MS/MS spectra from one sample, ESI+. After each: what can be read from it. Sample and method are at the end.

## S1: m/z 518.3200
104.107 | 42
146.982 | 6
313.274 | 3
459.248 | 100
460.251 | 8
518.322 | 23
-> Likely the lipid LPC 16:0 (C24H50NO7P, [M+Na]+). Elutes at 447 s.
Peak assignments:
  104.107 = C5H14NO+
  146.982 = C2H5NaO4P+
  459.248 = C21H41NaO7P+ loss of C3H9N
  518.322 = C24H50NNaO7P+ (precursor)

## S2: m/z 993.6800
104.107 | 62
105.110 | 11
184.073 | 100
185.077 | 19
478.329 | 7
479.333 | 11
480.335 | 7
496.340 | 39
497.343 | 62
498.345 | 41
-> Ion formula probably C48H101N2O14P2+. The selected precursor is its M+2 isotope peak. Elutes at 453 s.

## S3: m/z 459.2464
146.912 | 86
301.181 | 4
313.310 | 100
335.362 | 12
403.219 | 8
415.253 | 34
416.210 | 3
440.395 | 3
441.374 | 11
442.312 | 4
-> Ion formula probably C21H41NaO7P+. This scan alone may not settle the call. Elutes at 454 s.

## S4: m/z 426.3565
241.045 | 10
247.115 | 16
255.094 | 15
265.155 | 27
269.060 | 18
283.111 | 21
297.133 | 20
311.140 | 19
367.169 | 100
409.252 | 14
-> The ion is C25H48NO4+. This scan alone may not settle the call. Much of the strong signal is not assigned to this ion. Elutes at 456 s.

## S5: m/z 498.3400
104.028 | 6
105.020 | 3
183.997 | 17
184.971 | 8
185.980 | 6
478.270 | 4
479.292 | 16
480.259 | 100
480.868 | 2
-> Ion formula probably C27H48NO7+. This scan alone may not settle the call. Much of the strong signal is not assigned to this ion. Elutes at 459 s.

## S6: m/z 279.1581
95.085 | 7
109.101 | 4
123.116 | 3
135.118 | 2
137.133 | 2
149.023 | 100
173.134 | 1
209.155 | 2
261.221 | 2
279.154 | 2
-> [M+H]+ of C16H22O4; a weak lead is Dibutyl phthalate, CCCCOC(=O)c1ccccc1C(=O)OCCCC or something close to it. Elutes at 459 s.
Peak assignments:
  95.085 = C7H11+
  149.023 = C8H5O3+
Ranked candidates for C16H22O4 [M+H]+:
  Dibutyl phthalate, CCCCOC(=O)c1ccccc1C(=O)OCCCC (0.52)
  Diisobutyl phthalate, CC(C)COC(=O)c1ccccc1C(=O)OCC(C)C (0.07)
  MEHP, CCCCC(CC)COC(=O)c1ccccc1C(=O)O (0.05)
  not listed (0.36)

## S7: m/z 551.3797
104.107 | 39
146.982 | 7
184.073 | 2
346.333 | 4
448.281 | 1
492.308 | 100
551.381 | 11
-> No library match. No confident formula. Losses from the precursor: C3H9N to 492.308. Fragments with one fitting formula: 104.107 C5H14NO+. Elutes at 461 s.

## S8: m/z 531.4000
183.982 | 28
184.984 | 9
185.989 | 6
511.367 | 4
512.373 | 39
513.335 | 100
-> Ion formula probably C33H55O5+. This scan alone may not settle the call. Much of the strong signal is not assigned to this ion. Elutes at 462 s.

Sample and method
Source: Homo sapiens
Acquired on: LTQ Velos ETD
Clinical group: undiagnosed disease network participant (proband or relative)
Material: blood plasma
Method: LC-MS/MS lipidomics positive mode
Data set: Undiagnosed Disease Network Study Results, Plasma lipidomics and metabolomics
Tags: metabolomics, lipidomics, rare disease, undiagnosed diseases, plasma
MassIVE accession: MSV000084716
